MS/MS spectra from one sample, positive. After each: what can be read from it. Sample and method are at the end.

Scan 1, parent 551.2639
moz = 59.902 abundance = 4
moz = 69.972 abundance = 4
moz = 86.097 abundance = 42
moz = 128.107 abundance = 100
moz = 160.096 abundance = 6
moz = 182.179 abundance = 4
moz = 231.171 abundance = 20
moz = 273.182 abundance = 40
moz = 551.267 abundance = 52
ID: Small ions: 128.107 C7H14NO+, 86.097 C5H12N+. Possible markers: 86.097 (leucine or isoleucine immonium). Eluted at 334 s.

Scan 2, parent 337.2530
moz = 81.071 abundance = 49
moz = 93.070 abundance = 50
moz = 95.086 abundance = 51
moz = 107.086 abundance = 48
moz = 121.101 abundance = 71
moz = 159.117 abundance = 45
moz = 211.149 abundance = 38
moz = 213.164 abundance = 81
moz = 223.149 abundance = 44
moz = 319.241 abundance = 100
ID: Small ions: 159.117 C12H15+, 121.101 C9H13+, 107.086 C8H11+, 95.086 C7H11+, 93.070 C7H9+, 81.071 C6H9+. Eluted at 300 s.

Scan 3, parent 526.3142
moz = 57.071 abundance = 15 ion = C4H9+
moz = 60.045 abundance = 11 ion = C2H6NO+
moz = 71.086 abundance = 14 ion = C5H11+
moz = 88.040 abundance = 60 ion = C3H6NO2+
moz = 98.985 abundance = 11 ion = H4O4P+
moz = 106.050 abundance = 36 ion = C3H8NO3+
moz = 155.010 abundance = 33 ion = C3H8O5P+
moz = 341.305 abundance = 100 ion = C21H41O3+
moz = 354.300 abundance = 11
moz = 421.272 abundance = 13 ion = C21H42O6P+
ID: A weak lead: LPS 18:0, C24H48NO9P, [M+H]+. Eluted at 333 s.

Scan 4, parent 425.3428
moz = 69.071 abundance = 14 ion = C5H9+
moz = 81.071 abundance = 20 ion = C6H9+
moz = 83.086 abundance = 10 ion = C6H11+
moz = 85.029 abundance = 19 ion = C4H5O2+
moz = 95.086 abundance = 18 ion = C7H11+
moz = 109.102 abundance = 18 ion = C8H13+
moz = 123.117 abundance = 13 ion = C9H15+
moz = 165.091 abundance = 100 ion = C10H13O2+
moz = 205.123 abundance = 13 ion = C13H17O2+
moz = 425.341 abundance = 22 ion = precursor
ID: [M+H]+ of C29H44O2; best candidate, uncertain: alpha-Tocotrienol, CC(C)=CCCC(C)=CCCC(C)=CCCC1(C)CCc2c(C)c(O)c(C)c(C)c2O1. Class: Prenol lipids. Eluted at 331 s.
Possible structures for C29H44O2 [M+H]+ (probability): alpha-Tocotrienol, CC(C)=CCCC(C)=CCCC(C)=CCCC1(C)CCc2c(C)c(O)c(C)c(C)c2O1 (65%); C=CC(=C(C)CCC=C(C)CCCC(C)C)C1(C)CCc2c(C)c(O)c(C)c(C)c2O1 (3%); none of these (32%)

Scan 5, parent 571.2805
moz = 69.071 abundance = 18 ion = C5H9+
moz = 86.097 abundance = 55 ion = C5H12N+
moz = 112.076 abundance = 70 ion = C6H10NO+
moz = 166.087 abundance = 90 ion = C9H12NO2+
moz = 192.102 abundance = 36 ion = C11H14NO2+
moz = 201.055 abundance = 34 ion = C12H9O3+
moz = 373.108 abundance = 27 ion = C23H17O5+
moz = 401.102 abundance = 19 ion = C24H17O6+
moz = 458.196 abundance = 17 ion = C28H28NO5+
moz = 486.192 abundance = 100 ion = C29H28NO6+
ID: [M+H]+ of C34H38N2O6; a weak lead is O=C(C=CC1C(C(=O)N2CCCCC2)C(C=Cc2ccc3c(c2)OCO3)C1c1ccc2c(c1)OCO2)N1CCCCC1 or something close to it. Class: Benzodioxoles. Eluted at 324 s.
Possible structures for C34H38N2O6 [M+H]+ (probability): O=C(C1C=CC(c2ccc3c(c2)OCO3)C(C=Cc2ccc3c(c2)OCO3)C1C(=O)N1CCCCC1)N1CCCCC1 (14%); O=C(C1C=CC(c2ccc3c(c2)OCO3)C(C(=O)N2CCCCC2)C1C=Cc1ccc2c(c1)OCO2)N1CCCCC1 (5%); O=C(C=CC1C(C(=O)N2CCCCC2)C(C=Cc2ccc3c(c2)OCO3)C1c1ccc2c(c1)OCO2)N1CCCCC1 (3%); O=C(C=CC1C(C(=O)N2CCCCC2)C=CC(c2ccc3c(c2)OCO3)C1c1ccc2c(c1)OCO2)N1CCCCC1 (3%); none of these (75%)

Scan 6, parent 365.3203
moz = 95.086 abundance = 12 ion = C7H11+
moz = 170.109 abundance = 21 ion = C13H14+•
moz = 171.117 abundance = 20 ion = C13H15+
moz = 211.148 abundance = 49 ion = C16H19+
moz = 253.197 abundance = 11 ion = C19H25+
moz = 283.242 abundance = 80 ion = C21H31+
moz = 297.259 abundance = 23 ion = C22H33+
moz = 309.258 abundance = 23 ion = C23H33+
moz = 347.258 abundance = 24
moz = 365.322 abundance = 100 ion = precursor
ID: Best ion formula, uncertain: C27H41+. Eluted at 324 s.
Possible structures (probability): Cc1cc2c(c3c1C(C(C)CCCC(C)C)CC3)CCC1CC(O)CCC21C as [M+H-H2O]+ (9%); Cc1c2c(cc3c1CCC1(C)C3CCC1C(C)CCCC(C)C)C=CCC2 as [M+H]+ (5%); none of these (86%)

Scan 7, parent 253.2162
moz = 57.071 abundance = 32 ion = C4H9+
moz = 67.055 abundance = 32 ion = C5H7+
moz = 69.071 abundance = 27 ion = C5H9+
moz = 81.071 abundance = 53 ion = C6H9+
moz = 85.102 abundance = 100 ion = C6H13+
moz = 95.086 abundance = 53 ion = C7H11+
moz = 107.086 abundance = 36 ion = C8H11+
moz = 109.102 abundance = 28 ion = C8H13+
moz = 113.097 abundance = 100 ion = C7H13O+
moz = 253.216 abundance = 27 ion = precursor
ID: [M+H-H2O]+ of C16H30O3; best candidate, uncertain: 10-keto palmitic acid, CCCCCCC(=O)CCCCCCCCC(=O)O. Class: Fatty Acyls. Eluted at 323 s.
Possible structures for C16H30O3 [M+H-H2O]+ (probability): 10-keto palmitic acid, CCCCCCC(=O)CCCCCCCCC(=O)O (58%); none of these (42%)

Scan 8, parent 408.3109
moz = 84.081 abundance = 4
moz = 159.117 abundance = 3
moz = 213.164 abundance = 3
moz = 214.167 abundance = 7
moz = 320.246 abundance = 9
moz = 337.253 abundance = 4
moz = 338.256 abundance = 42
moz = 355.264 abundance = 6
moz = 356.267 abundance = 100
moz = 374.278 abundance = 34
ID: Ion C24H42NO4+, likely [M+NH4]+ of C24H38O4; structure open. Some main peaks are unassigned, so the spectrum may be mixed. Eluted at 294 s.

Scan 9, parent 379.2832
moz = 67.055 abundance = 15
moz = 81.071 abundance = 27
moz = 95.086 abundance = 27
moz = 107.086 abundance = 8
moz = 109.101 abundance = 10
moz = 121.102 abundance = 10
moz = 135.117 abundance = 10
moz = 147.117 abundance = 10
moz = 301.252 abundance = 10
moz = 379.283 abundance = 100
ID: Small ions: 147.117 C11H15+, 135.117 C10H15+, 121.102 C9H13+, 109.101 C8H13+, 107.086 C8H11+, 95.086 C7H11+, 81.071 C6H9+, 67.055 C5H7+. Candidate ion formulas, none certain: C23H39O4+ 0.33. Eluted at 333 s.

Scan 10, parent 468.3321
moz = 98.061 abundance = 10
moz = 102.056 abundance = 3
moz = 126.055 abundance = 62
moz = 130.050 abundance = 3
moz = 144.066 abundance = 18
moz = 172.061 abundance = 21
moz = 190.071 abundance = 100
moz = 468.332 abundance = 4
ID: Small ions: 144.066 C6H10NO3+, 126.055 C6H8NO2+, 98.061 C5H8NO+. Eluted at 307 s.

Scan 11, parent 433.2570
moz = 67.055 abundance = 4 ion = C5H7+
moz = 81.071 abundance = 3 ion = C6H9+
moz = 85.029 abundance = 3 ion = C4H5O2+
moz = 95.061 abundance = 6
moz = 98.985 abundance = 14
moz = 113.072 abundance = 21
moz = 139.051 abundance = 6
moz = 331.223 abundance = 4
moz = 373.237 abundance = 21 ion = C21H34NaO4+
moz = 433.255 abundance = 100 ion = precursor
ID: Ion C23H38NaO6+, likely [M+Na]+ of C23H38O6; structure open. This scan alone may not settle the call. Eluted at 308 s.

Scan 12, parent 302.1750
moz = 70.066 abundance = 7 ion = C4H8N+
moz = 72.082 abundance = 76 ion = C4H10N+
moz = 98.061 abundance = 24 ion = C5H8NO+
moz = 135.044 abundance = 100 ion = C8H7O2+
moz = 154.123 abundance = 5 ion = C9H16NO+
moz = 180.138 abundance = 13 ion = C11H18NO+
moz = 187.076 abundance = 4 ion = C12H11O2+
moz = 213.091 abundance = 11 ion = C14H13O2+
moz = 231.102 abundance = 10 ion = C14H15O3+
moz = 302.175 abundance = 51 ion = precursor
ID: [M+H]+ of C18H23NO3; best candidate, uncertain: Piperamide-C7:1, O=C(CCCCC=Cc1ccc2c(c1)OCO2)N1CCCC1. Class: Benzodioxoles. Eluted at 283 s.
Possible structures for C18H23NO3 [M+H]+ (probability): Piperamide-C7:1, O=C(CCCCC=Cc1ccc2c(c1)OCO2)N1CCCC1 (63%); none of these (37%)

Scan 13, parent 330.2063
moz = 70.066 abundance = 12 ion = C4H8N+
moz = 72.082 abundance = 57 ion = C4H10N+
moz = 74.097 abundance = 6 ion = C4H12N+
moz = 84.081 abundance = 7 ion = C5H10N+
moz = 98.061 abundance = 19 ion = C5H8NO+
moz = 135.044 abundance = 100 ion = C8H7O2+
moz = 161.060 abundance = 6 ion = C10H9O2+
moz = 208.170 abundance = 9 ion = C13H22NO+
moz = 229.123 abundance = 28 ion = C15H17O2+
moz = 330.207 abundance = 67 ion = precursor
ID: [M+H]+ of C20H27NO3; best candidate, uncertain: Piperamide-C9:1, O=C(CCCCCCC=Cc1ccc2c(c1)OCO2)N1CCCC1. Class: Benzodioxoles. Eluted at 316 s.
Possible structures for C20H27NO3 [M+H]+ (probability): Piperamide-C9:1, O=C(CCCCCCC=Cc1ccc2c(c1)OCO2)N1CCCC1 (67%); none of these (33%)

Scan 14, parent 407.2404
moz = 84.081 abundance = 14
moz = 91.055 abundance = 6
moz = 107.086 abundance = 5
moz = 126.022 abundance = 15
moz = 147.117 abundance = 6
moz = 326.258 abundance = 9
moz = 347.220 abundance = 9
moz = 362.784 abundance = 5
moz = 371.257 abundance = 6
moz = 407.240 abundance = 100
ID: Precursor loses C2H4O2 to 347.220. Small ions: 147.117 C11H15+, 107.086 C8H11+, 91.055 C7H7+, 84.081 C5H10N+. Possible markers: 91.055 (benzyl or tropylium), 84.081 (lysine or pipecolate immonium). Eluted at 286 s.

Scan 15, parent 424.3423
moz = 72.045 abundance = 40 ion = C3H6NO+
moz = 128.071 abundance = 11 ion = C6H10NO2+
moz = 146.081 abundance = 100 ion = C6H12NO3+
moz = 424.346 abundance = 7 ion = precursor
ID: Ion formula C25H46NO4+; adduct and structure open. Class: Fatty Acyls. This scan alone may not settle the call. Eluted at 315 s.

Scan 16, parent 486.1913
moz = 69.071 abundance = 27 ion = C5H9+
moz = 86.097 abundance = 59 ion = C5H12N+
moz = 112.076 abundance = 100 ion = C6H10NO+
moz = 192.102 abundance = 76 ion = C11H14NO2+
moz = 201.055 abundance = 39 ion = C12H9O3+
moz = 251.070 abundance = 24 ion = C16H11O3+
moz = 336.159 abundance = 45 ion = C21H22NO3+
moz = 373.107 abundance = 32
moz = 401.101 abundance = 22
moz = 486.191 abundance = 61 ion = precursor
ID: Best ion formula, uncertain: C29H28NO6+. Eluted at 326 s.

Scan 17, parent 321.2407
moz = 67.055 abundance = 8 ion = C5H7+
moz = 81.071 abundance = 14 ion = C6H9+
moz = 93.070 abundance = 8 ion = C7H9+
moz = 95.086 abundance = 18 ion = C7H11+
moz = 109.102 abundance = 11 ion = C8H13+
moz = 119.086 abundance = 6 ion = C9H11+
moz = 121.101 abundance = 10 ion = C9H13+
moz = 133.101 abundance = 6 ion = C10H13+
moz = 135.117 abundance = 6 ion = C10H15+
moz = 321.240 abundance = 100 ion = precursor
ID: Best ion formula, uncertain: C18H34NaO3+. Eluted at 327 s.

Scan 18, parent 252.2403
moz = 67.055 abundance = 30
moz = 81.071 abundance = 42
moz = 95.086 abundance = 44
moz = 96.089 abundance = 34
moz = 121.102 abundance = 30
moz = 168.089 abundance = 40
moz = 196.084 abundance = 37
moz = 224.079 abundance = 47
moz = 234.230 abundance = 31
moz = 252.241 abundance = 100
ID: Precursor loses H2O to 234.230. Eluted at 316 s.

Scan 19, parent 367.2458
moz = 67.055 abundance = 13 ion = C5H7+
moz = 69.071 abundance = 8 ion = C5H9+
moz = 71.087 abundance = 9 ion = C5H11+
moz = 79.055 abundance = 9 ion = C6H7+
moz = 81.071 abundance = 9 ion = C6H9+
moz = 99.082 abundance = 10 ion = C6H11O+
moz = 121.102 abundance = 11 ion = C9H13+
moz = 275.201 abundance = 10 ion = C18H27O2+
moz = 293.211 abundance = 59 ion = C18H29O3+
moz = 367.246 abundance = 100 ion = precursor
ID: Best ion formula, uncertain: C19H36NaO5+. Another ion of the same compound would help confirm this. Eluted at 289 s.

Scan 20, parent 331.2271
moz = 72.082 abundance = 9
moz = 133.102 abundance = 10 ion = C10H13+
moz = 135.044 abundance = 11 ion = C8H7O2+
moz = 193.123 abundance = 21 ion = C12H17O2+
moz = 201.091 abundance = 17 ion = C13H13O2+
moz = 257.154 abundance = 8 ion = C17H21O2+
moz = 271.170 abundance = 9 ion = C18H23O2+
moz = 295.206 abundance = 8 ion = C21H27O+
moz = 313.216 abundance = 100 ion = C21H29O2+
moz = 331.224 abundance = 12 ion = precursor
ID: [M+H]+ of C21H30O3; a weak lead is 11-Hydroxy-THC, CCCCCc1cc(O)c2c(c1)OC(C)(C)C1CCC(CO)=CC21 or something close to it. Eluted at 320 s.
Possible structures for C21H30O3 [M+H]+ (probability): 11-Hydroxy-THC, CCCCCc1cc(O)c2c(c1)OC(C)(C)C1CCC(CO)=CC21 (37%); 7-Hydroxycannabidiol, C=C(C)C1CCC(CO)=CC1c1c(O)cc(CCCCC)cc1O (18%); 8-Hydroxy-delta-9-THC, CCCCCc1cc(O)c2c(c1)OC(C)(C)C1CC(O)C(C)=CC21 (11%); 6beta-hydroxycannabidiol, C=C(C)C1CC(O)C(C)=CC1c1c(O)cc(CCCCC)cc1O (9%); CCCCCc1cc(O)c2c(c1)OC(C)(C)C1CC=C(C)C(O)C21 (4%); none of these (21%)

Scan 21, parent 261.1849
moz = 81.071 abundance = 69 ion = C6H9+
moz = 93.070 abundance = 67 ion = C7H9+
moz = 95.086 abundance = 68 ion = C7H11+
moz = 107.086 abundance = 65 ion = C8H11+
moz = 121.102 abundance = 92 ion = C9H13+
moz = 135.117 abundance = 67 ion = C10H15+
moz = 149.133 abundance = 67 ion = C11H17+
moz = 163.148 abundance = 59 ion = C12H19+
moz = 243.211 abundance = 100
moz = 261.185 abundance = 100 ion = precursor
ID: Ion formula C17H25O2+; adduct and structure open. Eluted at 294 s.

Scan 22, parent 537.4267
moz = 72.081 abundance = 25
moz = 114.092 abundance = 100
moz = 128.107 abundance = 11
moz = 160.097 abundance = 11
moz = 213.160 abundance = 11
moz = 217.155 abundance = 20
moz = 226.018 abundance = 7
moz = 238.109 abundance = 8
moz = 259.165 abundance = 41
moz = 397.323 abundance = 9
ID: Candidate ion formulas, none certain: C31H57N2O5+ 0.84. If C31H57N2O5+: fragment formulas: 259.165 C12H23N2O4+, 217.155 C10H21N2O3+, 213.160 C11H21N2O2+, 160.097 C7H14NO3+, 128.107 C7H14NO+, 114.092 C6H12NO+, 72.081 C4H10N+. Eluted at 332 s.

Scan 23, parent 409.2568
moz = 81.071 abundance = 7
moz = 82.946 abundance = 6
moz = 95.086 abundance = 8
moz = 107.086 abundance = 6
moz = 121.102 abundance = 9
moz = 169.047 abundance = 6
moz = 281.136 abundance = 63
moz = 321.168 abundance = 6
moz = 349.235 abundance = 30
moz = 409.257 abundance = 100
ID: Small ions: 121.102 C9H13+, 107.086 C8H11+, 95.086 C7H11+, 81.071 C6H9+. Candidate ion formulas, none certain: C21H38NaO6+ 0.10. Eluted at 307 s.

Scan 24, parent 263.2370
moz = 67.055 abundance = 29 ion = C5H7+
moz = 81.071 abundance = 56 ion = C6H9+
moz = 95.086 abundance = 61 ion = C7H11+
moz = 107.086 abundance = 24 ion = C8H11+
moz = 109.102 abundance = 43 ion = C8H13+
moz = 121.101 abundance = 28 ion = C9H13+
moz = 135.117 abundance = 24 ion = C10H15+
moz = 149.133 abundance = 35 ion = C11H17+
moz = 245.227 abundance = 55 ion = C18H29+
moz = 263.237 abundance = 100 ion = precursor
ID: Ion formula C18H31O+; adduct and structure open. Class: Fatty Acyls. Eluted at 334 s.

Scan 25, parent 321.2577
moz = 67.055 abundance = 9 ion = C5H7+
moz = 81.071 abundance = 16 ion = C6H9+
moz = 93.070 abundance = 7 ion = C7H9+
moz = 95.086 abundance = 17 ion = C7H11+
moz = 107.086 abundance = 8 ion = C8H11+
moz = 109.102 abundance = 10 ion = C8H13+
moz = 121.102 abundance = 9 ion = C9H13+
moz = 159.117 abundance = 9 ion = C12H15+
moz = 265.195 abundance = 7 ion = C20H25+
moz = 321.258 abundance = 100 ion = precursor
ID: Best ion formula, uncertain: C24H33+. Eluted at 293 s.

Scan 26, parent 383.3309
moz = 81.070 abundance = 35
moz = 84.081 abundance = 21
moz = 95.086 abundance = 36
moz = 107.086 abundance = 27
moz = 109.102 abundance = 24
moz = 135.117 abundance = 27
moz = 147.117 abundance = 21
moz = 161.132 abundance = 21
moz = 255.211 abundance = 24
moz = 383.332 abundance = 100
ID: Small ions: 161.132 C12H17+, 147.117 C11H15+, 109.102 C8H13+, 107.086 C8H11+, 95.086 C7H11+, 84.081 C5H10N+, 81.070 C6H9+. Possible markers: 84.081 (lysine or pipecolate immonium). Eluted at 287 s.

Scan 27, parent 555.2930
moz = 57.071 abundance = 15 ion = C4H9+
moz = 71.087 abundance = 16 ion = C5H11+
moz = 81.071 abundance = 9 ion = C6H9+
moz = 83.087 abundance = 9 ion = C6H11+
moz = 85.102 abundance = 8 ion = C6H13+
moz = 95.087 abundance = 10 ion = C7H11+
moz = 98.985 abundance = 26 ion = H4O4P+
moz = 109.102 abundance = 9 ion = C8H13+
moz = 155.011 abundance = 100 ion = C3H8O5P+
moz = 313.274 abundance = 56 ion = C19H37O3+
ID: A weak lead: LPI 16:0, C25H49O12P, [M+H-H2O]+. Eluted at 304 s.

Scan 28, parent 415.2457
moz = 95.086 abundance = 3 ion = C7H11+
moz = 97.066 abundance = 2 ion = C6H9O+
moz = 107.086 abundance = 2 ion = C8H11+
moz = 109.066 abundance = 2 ion = C7H9O+
moz = 121.102 abundance = 2 ion = C9H13+
moz = 313.214 abundance = 29 ion = C19H30NaO2+
moz = 337.213 abundance = 2
moz = 355.225 abundance = 11 ion = C21H32NaO3+
moz = 397.310 abundance = 2
moz = 415.246 abundance = 100 ion = precursor
ID: Best ion formula, uncertain: C23H36NaO5+. Eluted at 325 s.
Possible structures for C23H36O5 [M+Na]+ (probability): CC(=O)OC1CC(C)CCC=C(C=O)C(OC(C)=O)C1C(C)CCC=C(C)C (in silico) (7%); C=C(CCC(=CCCC(=CCCC(C)=CCO)COC(C)=O)C(=O)O)C(C)C (4%); COC(=O)C(=CC(CC(C)C1C=CC(C)(O)CC1)OC(C)=O)CCC=C(C)C (4%); none of these (85%)

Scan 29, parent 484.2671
moz = 57.071 abundance = 9 ion = C4H9+
moz = 60.045 abundance = 9 ion = C2H6NO+
moz = 88.040 abundance = 53 ion = C3H6NO2+
moz = 95.086 abundance = 15 ion = C7H11+
moz = 106.050 abundance = 25 ion = C3H8NO3+
moz = 109.102 abundance = 9 ion = C8H13+
moz = 155.011 abundance = 20 ion = C3H8O5P+
moz = 299.258 abundance = 100 ion = C18H35O3+
moz = 312.255 abundance = 8 ion = C18H34NO3+
moz = 379.226 abundance = 11 ion = C18H36O6P+
ID: A weak lead: LPS 15:0, C21H42NO9P, [M+H]+. Eluted at 289 s.

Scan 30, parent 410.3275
moz = 58.066 abundance = 8 ion = C3H8N+
moz = 77.992 abundance = 4
moz = 85.029 abundance = 4 ion = C4H5O2+
moz = 86.061 abundance = 52 ion = C4H8NO+
moz = 98.976 abundance = 9
moz = 104.071 abundance = 6 ion = C4H10NO2+
moz = 116.987 abundance = 7
moz = 132.066 abundance = 100 ion = C5H10NO3+
moz = 148.005 abundance = 23
moz = 307.159 abundance = 6
ID: Best ion formula, uncertain: C24H44NO4+. Class: Carboxylic acids and derivatives. Eluted at 314 s.

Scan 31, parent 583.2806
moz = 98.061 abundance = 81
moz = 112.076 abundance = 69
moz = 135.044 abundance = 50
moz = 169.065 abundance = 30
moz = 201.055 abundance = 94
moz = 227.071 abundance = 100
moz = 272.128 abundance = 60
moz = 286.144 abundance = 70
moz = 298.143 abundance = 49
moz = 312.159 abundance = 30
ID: Small ions: 112.076 C6H10NO+, 98.061 C5H8NO+. Eluted at 320 s.

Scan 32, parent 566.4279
moz = 86.097 abundance = 93 ion = C5H12N+
moz = 154.159 abundance = 7 ion = C10H20N+
moz = 199.181 abundance = 72 ion = C11H23N2O+
moz = 227.176 abundance = 100 ion = C12H23N2O2+
moz = 229.118 abundance = 5 ion = C10H17N2O4+
moz = 267.244 abundance = 11 ion = C16H31N2O+
moz = 295.238 abundance = 13
moz = 340.260 abundance = 52 ion = C18H34N3O3+
moz = 425.349 abundance = 12 ion = C23H45N4O3+
moz = 453.344 abundance = 18 ion = C24H45N4O4+
ID: [M+H]+ of C30H55N5O5; a weak lead is Viscumamide, CCC(C)C1NC(=O)C(CC(C)C)NC(=O)C(C(C)CC)NC(=O)C(CC(C)C)NC(=O)C(CC(C)C)NC1=O or something close to it. Class: Carboxylic acids and derivatives. Eluted at 323 s.
Possible structures for C30H55N5O5 [M+H]+ (probability): CC(C)CC1NC(=O)C(CC(C)C)NC(=O)C(CC(C)C)NC(=O)C(CC(C)C)NC(=O)C(CC(C)C)NC1=O (19%); Viscumamide, CCC(C)C1NC(=O)C(CC(C)C)NC(=O)C(C(C)CC)NC(=O)C(CC(C)C)NC(=O)C(CC(C)C)NC1=O (13%); Clavatustide C, CCC(C)C1NC(=O)C(CC(C)C)NC(=O)C(CC(C)C)NC(=O)C(CC(C)C)NC(=O)C(C(C)CC)NC1=O (7%); Cyclo-(L-Ile-Leu-Leu-Leu-Leu), CCC(C)C1NC(=O)C(CC(C)C)NC(=O)C(CC(C)C)NC(=O)C(CC(C)C)NC(=O)C(CC(C)C)NC1=O (7%); none of these (54%)

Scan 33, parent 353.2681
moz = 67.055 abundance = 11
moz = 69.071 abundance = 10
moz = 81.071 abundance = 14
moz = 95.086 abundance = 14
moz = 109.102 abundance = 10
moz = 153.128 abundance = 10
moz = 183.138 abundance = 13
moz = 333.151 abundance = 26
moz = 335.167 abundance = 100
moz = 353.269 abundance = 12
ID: Best ion formula, uncertain: C21H37O4+. This scan alone may not settle the call. Some main peaks are unassigned, so the spectrum may be mixed. Eluted at 325 s.

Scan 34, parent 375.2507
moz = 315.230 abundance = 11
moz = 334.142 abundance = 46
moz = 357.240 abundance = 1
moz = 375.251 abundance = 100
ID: Best ion formula, uncertain: C21H36NaO4+. Eluted at 302 s.

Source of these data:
Species: Homo sapiens
Instrument: Q Exactive
Sample: material: feces; clinical group: rheumatoid arthritis; method: C18 reverse phase, ESI positive, Q Exactive; extract: methanol-water (1:1); time: visit T3; treatment: anti-inflammatory diet
Study: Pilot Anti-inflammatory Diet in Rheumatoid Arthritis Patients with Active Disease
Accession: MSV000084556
